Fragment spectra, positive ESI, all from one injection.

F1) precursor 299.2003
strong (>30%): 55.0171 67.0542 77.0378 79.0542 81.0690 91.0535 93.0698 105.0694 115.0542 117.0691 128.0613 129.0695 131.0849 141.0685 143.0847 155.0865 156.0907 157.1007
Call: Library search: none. Formula: undetermined. By mass alone: 157.1007 C12H13+, 143.0847 C11H11+, 129.0695 C10H9+, 117.0691 C9H9+, 105.0694 C8H9+, 79.0542 C6H7+, 77.0378 C6H5+, 67.0542 C5H7+. Retention 56 s.

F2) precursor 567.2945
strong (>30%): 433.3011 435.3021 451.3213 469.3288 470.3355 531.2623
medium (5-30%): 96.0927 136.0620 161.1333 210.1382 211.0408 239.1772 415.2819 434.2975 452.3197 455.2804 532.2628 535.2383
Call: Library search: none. Formula: undetermined. Retention 55 s.

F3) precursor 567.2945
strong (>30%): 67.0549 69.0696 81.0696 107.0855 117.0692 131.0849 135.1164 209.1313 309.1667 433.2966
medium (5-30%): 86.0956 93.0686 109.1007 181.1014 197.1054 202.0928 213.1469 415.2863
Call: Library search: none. Formula: undetermined. By mass alone: 135.1164 C10H15+, 131.0849 C10H11+, 117.0692 C9H9+, 109.1007 C8H13+, 107.0855 C8H11+, 81.0696 C6H9+, 69.0696 C5H9+, 67.0549 C5H7+. Retention 56 s.

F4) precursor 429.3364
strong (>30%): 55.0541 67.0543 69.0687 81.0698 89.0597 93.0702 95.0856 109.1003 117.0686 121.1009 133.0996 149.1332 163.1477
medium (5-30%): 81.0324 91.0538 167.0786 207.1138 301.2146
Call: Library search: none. Formula: undetermined. By mass alone: 149.1332 C11H17+, 109.1003 C8H13+, 95.0856 C7H11+, 93.0702 C7H9+, 89.0597 C4H9O2+, 81.0698 C6H9+, 67.0543 C5H7+, 55.0541 C4H7+. Retention 59 s.

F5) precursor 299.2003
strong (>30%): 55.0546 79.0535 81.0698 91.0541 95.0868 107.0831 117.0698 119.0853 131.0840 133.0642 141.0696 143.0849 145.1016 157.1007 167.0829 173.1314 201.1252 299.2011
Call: Main product ions: 157.1007 C12H13+, 141.0696 C11H9+, 119.0853 C9H11+, 117.0698 C9H9+, 79.0535 C6H7+, 55.0546 C4H7+. The ion is C20H27O2+. Retention 57 s.

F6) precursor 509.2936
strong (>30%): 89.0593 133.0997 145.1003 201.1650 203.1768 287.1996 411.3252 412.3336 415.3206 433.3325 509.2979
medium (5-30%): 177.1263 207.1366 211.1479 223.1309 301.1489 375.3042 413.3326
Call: Assigned ions: 411.3252 C28H43O2+, 145.1003 C11H13+. Ion formula probably C28H45O6S+. Retention 59 s.

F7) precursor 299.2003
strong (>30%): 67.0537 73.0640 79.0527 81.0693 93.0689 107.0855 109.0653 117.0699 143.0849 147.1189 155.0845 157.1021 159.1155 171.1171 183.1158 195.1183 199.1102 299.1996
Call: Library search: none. Formula: undetermined. By mass alone: 171.1171 C13H15+, 143.0849 C11H11+, 117.0699 C9H9+, 109.0653 C7H9O+, 107.0855 C8H11+, 93.0689 C7H9+, 81.0693 C6H9+, 67.0537 C5H7+. Retention 56 s.

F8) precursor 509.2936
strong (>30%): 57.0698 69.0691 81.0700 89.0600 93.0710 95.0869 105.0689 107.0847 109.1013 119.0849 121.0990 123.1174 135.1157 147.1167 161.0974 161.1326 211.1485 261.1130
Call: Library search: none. Formula: undetermined. By mass alone: 147.1167 C11H15+, 123.1174 C9H15+, 119.0849 C9H11+, 109.1013 C8H13+, 107.0847 C8H11+, 81.0700 C6H9+, 69.0691 C5H9+, 57.0698 C4H9+. Retention 60 s.

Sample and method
Species: Tunicata
Mass spectrometer: 6545 Q-TOF LC/MS
Preparation in this study: Tunicate extracts, some SPE fractions, analysed on an Agilent 6545 Q-TOF LC/MS.
Sample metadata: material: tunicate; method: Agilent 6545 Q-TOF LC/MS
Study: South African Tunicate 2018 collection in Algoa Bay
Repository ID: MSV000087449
